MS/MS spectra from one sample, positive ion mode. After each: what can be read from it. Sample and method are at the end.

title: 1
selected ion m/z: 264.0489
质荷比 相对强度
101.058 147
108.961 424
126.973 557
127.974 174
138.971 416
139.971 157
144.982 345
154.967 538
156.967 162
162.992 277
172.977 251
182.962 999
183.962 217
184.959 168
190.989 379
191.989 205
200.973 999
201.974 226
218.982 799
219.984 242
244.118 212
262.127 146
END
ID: Tentative composition C8H11KN5O3+. This ion alone may not settle the call. Some main peaks are unassigned, so the spectrum may be mixed. Eluted at 0.2 min.

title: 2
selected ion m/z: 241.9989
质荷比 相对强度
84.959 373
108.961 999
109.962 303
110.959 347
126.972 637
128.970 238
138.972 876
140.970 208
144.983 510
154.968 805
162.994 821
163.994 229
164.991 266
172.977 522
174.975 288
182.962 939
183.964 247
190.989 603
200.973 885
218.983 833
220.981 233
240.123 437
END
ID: Likely inorganic or metal-containing ion. Confidence 0.80. Eluted at 0.2 min.

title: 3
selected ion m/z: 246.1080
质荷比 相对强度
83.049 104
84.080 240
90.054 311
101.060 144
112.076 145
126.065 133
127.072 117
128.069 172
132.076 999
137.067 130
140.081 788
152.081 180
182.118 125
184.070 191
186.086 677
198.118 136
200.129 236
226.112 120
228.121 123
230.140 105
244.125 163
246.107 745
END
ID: The ion is C9H16N3O5+. A better scan would help confirm this. Confidence 0.95. Eluted at 0.3 min.
Peaks:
- m/z 246.107 precursor
- m/z 186.086 C7H12N3O3+ loss of C2H4O2
- m/z 184.070 C7H10N3O3+ loss of C2H6O2
- m/z 152.081 C7H10N3O+ loss of C2H6O4
- m/z 140.081 C6H10N3O+
- m/z 132.076 C4H10N3O2+
- m/z 126.065 C5H8N3O+
- m/z 112.076 C6H10NO+
- m/z 101.060 C5H9O2+
- m/z 90.054 C3H8NO2+
- m/z 84.080 C5H10N+
- m/z 83.049 C5H7O+

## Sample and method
Sample origin: Homo sapiens
Acquired on: maXis
Preparation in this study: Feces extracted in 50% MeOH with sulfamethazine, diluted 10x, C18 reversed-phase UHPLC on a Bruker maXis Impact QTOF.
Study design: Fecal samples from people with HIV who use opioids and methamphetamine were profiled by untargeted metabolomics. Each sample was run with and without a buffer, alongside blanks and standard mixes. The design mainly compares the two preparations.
Method: C18 RP-UHPLC, Bruker maXis Impact
Material: feces
Treatment: no buffer
Extract: 50% methanol
Clinical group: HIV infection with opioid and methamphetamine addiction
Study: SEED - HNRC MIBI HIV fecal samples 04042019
